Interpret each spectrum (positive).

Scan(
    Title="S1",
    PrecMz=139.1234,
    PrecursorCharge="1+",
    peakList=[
    (56.965,5),
    (70.065,8,"C4H8N+"),
    (72.081,3,"C4H10N+"),
    (72.937,2),
    (74.097,18,"C4H12N+"),
    (81.034,2),
    (91.888,3),
    (95.086,2,"C7H11+"),
    (96.081,4,"C6H10N+"),
    (97.076,8,"C5H9N2+"),
    (98.060,2),
    (98.097,10,"C6H12N+"),
    (111.092,6,"C6H11N2+"),
    (111.968,4),
    (112.095,2),
    (113.964,4),
    (116.972,3),
    (121.040,2),
    (124.112,3),
    (126.055,2),
    (131.975,2),
    (139.123,100,"precursor")
]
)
Tentative composition C8H15N2+. The call may need more than this one scan. RT = 4.2 min

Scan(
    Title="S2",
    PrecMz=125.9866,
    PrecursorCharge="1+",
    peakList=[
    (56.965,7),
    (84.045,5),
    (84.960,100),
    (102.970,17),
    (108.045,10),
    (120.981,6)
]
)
Probably not a sample metabolite as such: calcium adduct ion, CaC3H4NO2+. RT = 4.5 min

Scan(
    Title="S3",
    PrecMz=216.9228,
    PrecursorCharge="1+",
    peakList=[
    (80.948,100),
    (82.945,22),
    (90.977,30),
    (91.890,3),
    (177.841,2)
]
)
Probably not a sample metabolite as such: salt cluster ion, C2O2ClF3Na3+. RT = 4.4 min

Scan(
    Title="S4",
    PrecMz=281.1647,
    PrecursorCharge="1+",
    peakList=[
    (57.070,4,"C4H9+"),
    (80.948,6),
    (82.945,26),
    (84.960,5),
    (90.977,6),
    (95.086,7,"C7H11+"),
    (97.101,4,"C7H13+"),
    (123.117,5,"C9H15+"),
    (146.060,15,"C9H8NO+"),
    (147.068,7,"C9H9NO+•"),
    (156.081,4,"C11H10N+"),
    (160.112,5,"C11H14N+"),
    (188.107,12,"C12H14NO+"),
    (189.116,8,"C12H15NO+•"),
    (224.094,6),
    (225.102,69,"C14H13N2O+"),
    (226.106,8),
    (234.961,6),
    (238.110,25,"C15H14N2O+•"),
    (239.118,42,"C15H15N2O+"),
    (240.122,6),
    (281.165,100,"precursor")
]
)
Tentative composition C18H21N2O+. RT = 4.4 min

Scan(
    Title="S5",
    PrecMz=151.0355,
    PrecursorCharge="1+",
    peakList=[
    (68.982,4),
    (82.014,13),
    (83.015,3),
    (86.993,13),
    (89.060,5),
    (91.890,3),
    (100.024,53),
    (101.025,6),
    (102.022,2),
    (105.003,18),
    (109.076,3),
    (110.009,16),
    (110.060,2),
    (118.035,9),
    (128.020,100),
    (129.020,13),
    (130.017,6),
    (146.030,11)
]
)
Probably not a sample metabolite as such: magnesium adduct ion, MgC5H7N2O2+. RT = 4.5 min

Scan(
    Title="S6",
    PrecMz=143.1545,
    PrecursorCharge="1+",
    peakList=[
    (58.066,3),
    (72.081,38,"C4H10N+"),
    (79.018,6),
    (84.960,35),
    (85.076,8,"C4H9N2+"),
    (86.097,4,"C5H12N+"),
    (88.023,4),
    (91.889,4),
    (98.060,5),
    (98.097,7,"C6H12N+"),
    (100.112,100,"C6H14N+"),
    (101.071,5),
    (101.116,5),
    (102.970,7),
    (103.956,7),
    (113.108,3),
    (114.115,99),
    (115.119,7),
    (115.123,3),
    (120.024,6),
    (121.966,28),
    (143.155,18,"precursor")
]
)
Ion C8H19N2+, likely [M+H]+ of C8H18N2; structure open. RT = 4.2 min

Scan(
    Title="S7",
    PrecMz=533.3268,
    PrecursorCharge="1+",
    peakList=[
    (81.070,8,"C6H9+"),
    (91.888,20),
    (95.086,8,"C7H11+"),
    (104.107,17,"C5H14NO+"),
    (126.022,100,"C2H8NO3S+"),
    (145.101,9,"C11H13+"),
    (147.117,11,"C11H15+"),
    (159.117,14,"C12H15+"),
    (184.074,21,"C9H12O4+•"),
    (185.134,8,"C14H17+"),
    (199.149,10,"C15H19+"),
    (208.064,7,"C7H14NO4S+"),
    (209.132,11),
    (225.164,7,"C17H21+"),
    (227.180,7,"C17H23+"),
    (307.082,8),
    (319.242,18),
    (337.253,29),
    (381.315,11),
    (382.321,10),
    (462.267,45,"C26H40NO4S+"),
    (480.278,11,"C26H42NO5S+")
]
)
Tentatively Taurocholic acid, CC(CCC(=O)NCCS(=O)(=O)O)C1CCC2C3C(O)CC4CC(O)CCC4(C)C3CC(O)C12C or a related isomer (C26H45NO7S, [M+NH4]+). Likely class: Steroids and steroid derivatives. RT = 4.4 min

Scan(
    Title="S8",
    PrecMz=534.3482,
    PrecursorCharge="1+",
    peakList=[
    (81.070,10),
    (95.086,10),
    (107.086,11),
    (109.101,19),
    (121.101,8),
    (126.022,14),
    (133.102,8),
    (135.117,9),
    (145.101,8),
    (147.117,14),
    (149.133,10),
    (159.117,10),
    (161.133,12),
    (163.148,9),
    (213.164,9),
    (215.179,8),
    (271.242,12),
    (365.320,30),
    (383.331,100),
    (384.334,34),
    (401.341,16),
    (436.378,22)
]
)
Fragments with one fitting formula: 163.148 C12H19+, 161.133 C12H17+, 159.117 C12H15+, 149.133 C11H17+, 147.117 C11H15+, 145.101 C11H13+, 135.117 C10H15+, 133.102 C10H13+, 121.101 C9H13+, 109.101 C8H13+, 107.086 C8H11+, 95.086 C7H11+, 81.070 C6H9+. No formula scored well. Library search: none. RT = 4.5 min

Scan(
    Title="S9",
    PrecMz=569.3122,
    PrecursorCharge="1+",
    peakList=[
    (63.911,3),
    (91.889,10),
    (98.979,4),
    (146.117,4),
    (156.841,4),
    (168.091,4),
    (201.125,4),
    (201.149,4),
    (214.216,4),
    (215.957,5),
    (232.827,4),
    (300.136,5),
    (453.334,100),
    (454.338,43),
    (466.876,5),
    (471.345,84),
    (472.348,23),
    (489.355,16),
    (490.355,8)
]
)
Ion C28H50NaO8S+, likely [M+Na]+ of C28H50O8S; structure open. RT = 4.3 min

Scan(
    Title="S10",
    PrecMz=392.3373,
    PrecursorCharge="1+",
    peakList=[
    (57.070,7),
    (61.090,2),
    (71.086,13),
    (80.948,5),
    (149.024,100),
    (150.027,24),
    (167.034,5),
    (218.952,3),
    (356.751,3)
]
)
Fragments with one fitting formula: 71.086 C5H11+, 57.070 C4H9+. No formula scored well. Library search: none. RT = 4.4 min

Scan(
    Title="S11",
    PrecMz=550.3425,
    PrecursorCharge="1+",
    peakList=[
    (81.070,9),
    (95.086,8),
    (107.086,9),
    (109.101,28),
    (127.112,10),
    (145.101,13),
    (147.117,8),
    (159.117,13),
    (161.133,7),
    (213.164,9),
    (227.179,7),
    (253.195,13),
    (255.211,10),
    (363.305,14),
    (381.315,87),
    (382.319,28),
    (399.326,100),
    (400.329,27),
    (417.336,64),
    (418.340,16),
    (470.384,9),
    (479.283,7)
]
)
Ion C27H52NO8S+, likely [M+NH4]+ of C27H48O8S; structure open. RT = 4.1 min

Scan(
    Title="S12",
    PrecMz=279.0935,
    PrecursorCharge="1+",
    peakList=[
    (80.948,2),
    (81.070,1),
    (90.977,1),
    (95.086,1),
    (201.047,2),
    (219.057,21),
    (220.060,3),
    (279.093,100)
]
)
Tentative composition C18H16OP+. RT = 4.2 min

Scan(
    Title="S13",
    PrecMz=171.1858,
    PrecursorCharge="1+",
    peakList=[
    (72.045,2),
    (72.081,9,"C4H10N+"),
    (86.097,6,"C5H12N+"),
    (88.953,3),
    (89.071,4),
    (100.112,100,"C6H14N+"),
    (101.116,8),
    (113.107,12,"C6H13N2+"),
    (128.144,6,"C8H18N+"),
    (142.147,42),
    (143.150,5),
    (171.186,8,"precursor")
]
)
Ion C10H23N2+, likely [M+H]+ of C10H22N2; structure open. RT = 4.2 min.
Chance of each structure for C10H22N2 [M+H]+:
  N,N,N',N'-tetraethylethene-1,2-diamine, CCN(C=CN(CC)CC)CC, p=17%
  not listed, p=83%

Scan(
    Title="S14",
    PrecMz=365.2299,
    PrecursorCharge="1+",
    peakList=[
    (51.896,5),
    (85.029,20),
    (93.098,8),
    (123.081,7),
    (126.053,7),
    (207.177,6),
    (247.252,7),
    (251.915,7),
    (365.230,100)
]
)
Tentative composition C19H34NaO5+. This ion alone may not settle the call. RT = 4.2 min

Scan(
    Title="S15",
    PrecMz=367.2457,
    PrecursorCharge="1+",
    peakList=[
    (55.055,2),
    (60.081,10),
    (67.055,2),
    (69.070,3,"C5H9+"),
    (81.070,3,"C6H9+"),
    (85.029,52,"C4H5O2+"),
    (86.032,2),
    (91.054,1),
    (91.889,3),
    (95.086,2,"C7H11+"),
    (96.922,2),
    (109.101,2,"C8H13+"),
    (119.086,2),
    (123.117,2,"C9H15+"),
    (133.101,2),
    (181.025,1),
    (189.164,4,"C14H21+"),
    (207.176,1),
    (235.177,1),
    (256.821,1),
    (290.223,2),
    (367.245,100,"precursor")
]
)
Tentative composition C19H36NaO5+. This scan alone may not settle the call. RT = 4.4 min.
Chance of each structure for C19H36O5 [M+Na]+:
  bempedoic acid, CC(C)(CCCCCC(O)CCCCCC(C)(C)C(=O)O)C(=O)O, p=18%
  not listed, p=82%

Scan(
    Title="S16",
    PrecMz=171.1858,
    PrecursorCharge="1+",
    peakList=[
    (67.055,11,"C5H7+"),
    (72.045,3),
    (72.081,6,"C4H10N+"),
    (83.086,3),
    (86.097,6,"C5H12N+"),
    (88.953,5),
    (89.071,5),
    (100.112,100,"C6H14N+"),
    (101.116,7),
    (109.101,18),
    (113.107,8,"C6H13N2+"),
    (128.144,6,"C8H18N+"),
    (142.147,31),
    (143.150,3),
    (171.186,10,"precursor")
]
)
Ion C10H23N2+, likely [M+H]+ of C10H22N2; structure open. RT = 4.6 min.
Chance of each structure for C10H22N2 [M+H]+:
  N,N,N',N'-tetraethylethene-1,2-diamine, CCN(C=CN(CC)CC)CC, p=17%
  not listed, p=83%

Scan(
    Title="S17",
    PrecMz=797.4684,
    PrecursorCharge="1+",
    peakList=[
    (85.029,31,"C4H5O2+"),
    (91.039,25,"C3H7O3+"),
    (95.086,45,"C7H11+"),
    (97.029,18,"C5H5O2+"),
    (107.086,16,"C8H11+"),
    (109.101,34,"C8H13+"),
    (121.101,16,"C9H13+"),
    (135.117,20,"C10H15+"),
    (141.019,100,"C6H5O4+"),
    (145.050,18,"C6H9O4+"),
    (147.117,17,"C11H15+"),
    (149.133,16,"C11H17+"),
    (161.132,19,"C12H17+"),
    (163.060,20,"C6H11O5+"),
    (163.148,20,"C12H19+"),
    (175.148,18,"C13H19+"),
    (177.164,19,"C13H21+"),
    (189.164,20,"C14H21+"),
    (203.180,27,"C15H23+"),
    (217.195,17,"C16H25+"),
    (423.362,30,"C30H47O+"),
    (441.372,21,"C30H49O2+")
]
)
Tentatively Soyasaponin III, CC1(C)CC(O)C2(C)CCC3(C)C(=CCC4C5(C)CCC(OC6OC(C(=O)O)C(O)C(O)C6OC6OC(CO)C(O)C(O)C6O)C(C)(CO)C5CCC43C)C2C1 or a related isomer (C42H68O14, [M+H]+). RT = 4.3 min.
Chance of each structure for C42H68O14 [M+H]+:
  Soyasaponin III, CC1(C)CC(O)C2(C)CCC3(C)C(=CCC4C5(C)CCC(OC6OC(C(=O)O)C(O)C(O)C6OC6OC(CO)C(O)C(O)C6O)C(C)(CO)C5CCC43C)C2C1, p=29%
  not listed, p=71%

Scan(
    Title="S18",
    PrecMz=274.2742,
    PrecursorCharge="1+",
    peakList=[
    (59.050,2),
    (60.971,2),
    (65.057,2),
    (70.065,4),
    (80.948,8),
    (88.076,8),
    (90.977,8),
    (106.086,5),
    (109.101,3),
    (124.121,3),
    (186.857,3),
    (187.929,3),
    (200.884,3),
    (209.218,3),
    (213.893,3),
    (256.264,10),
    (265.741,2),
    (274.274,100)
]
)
Ion C16H36NO2+, likely [M+H]+ of C16H35NO2; structure open. RT = 4.4 min

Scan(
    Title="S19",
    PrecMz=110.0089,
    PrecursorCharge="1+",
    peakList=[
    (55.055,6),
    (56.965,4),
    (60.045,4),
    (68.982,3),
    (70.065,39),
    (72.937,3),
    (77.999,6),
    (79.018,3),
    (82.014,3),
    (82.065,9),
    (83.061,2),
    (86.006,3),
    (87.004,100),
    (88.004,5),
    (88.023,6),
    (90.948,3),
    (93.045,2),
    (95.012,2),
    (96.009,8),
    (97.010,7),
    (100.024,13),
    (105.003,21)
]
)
Probably not a sample metabolite as such: magnesium adduct ion, MgC3H4NO2+. RT = 4.2 min

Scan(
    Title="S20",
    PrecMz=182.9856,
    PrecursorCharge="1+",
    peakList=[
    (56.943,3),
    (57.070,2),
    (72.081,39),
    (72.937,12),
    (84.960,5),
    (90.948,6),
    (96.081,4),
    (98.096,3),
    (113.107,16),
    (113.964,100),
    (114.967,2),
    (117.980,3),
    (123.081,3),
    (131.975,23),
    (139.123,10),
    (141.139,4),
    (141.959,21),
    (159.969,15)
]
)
Probably not a sample metabolite as such: iron adduct ion, FeC5H7N2O2+. RT = 4.3 min

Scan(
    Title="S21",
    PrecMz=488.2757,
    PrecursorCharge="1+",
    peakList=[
    (55.014,2),
    (69.070,6,"C5H9+"),
    (70.065,17,"C4H8N+"),
    (80.948,6),
    (86.097,98,"C5H12N+"),
    (87.100,5),
    (90.977,5),
    (91.890,6),
    (116.071,100,"C5H10NO2+"),
    (117.074,5),
    (123.081,2),
    (158.964,5),
    (216.923,3),
    (226.951,3),
    (229.154,2),
    (232.132,3),
    (425.186,2),
    (474.008,2),
    (483.336,2)
]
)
Tentative composition C26H38N3O6+. Likely class: Carboxylic acids and derivatives. RT = 4.5 min

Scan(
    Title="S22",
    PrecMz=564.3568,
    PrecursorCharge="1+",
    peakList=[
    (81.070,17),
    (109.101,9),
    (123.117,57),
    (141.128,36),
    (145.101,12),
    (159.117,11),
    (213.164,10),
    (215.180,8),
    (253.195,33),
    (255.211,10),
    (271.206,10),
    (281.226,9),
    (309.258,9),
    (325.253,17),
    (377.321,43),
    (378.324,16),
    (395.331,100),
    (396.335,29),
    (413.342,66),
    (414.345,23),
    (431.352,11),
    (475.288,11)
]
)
Ion C28H54NO8S+, likely [M+NH4]+ of C28H50O8S; structure open. RT = 4.4 min

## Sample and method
Organism or sample type: Mus musculus
Mass spectrometer: Q Exactive
Preparation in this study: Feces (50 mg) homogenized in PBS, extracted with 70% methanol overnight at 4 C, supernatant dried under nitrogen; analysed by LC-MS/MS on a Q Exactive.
Material: feces
Treatment: mono-colonized with Streptococcus mitis
Data set: Mono-Colonized GF Reporter Mice
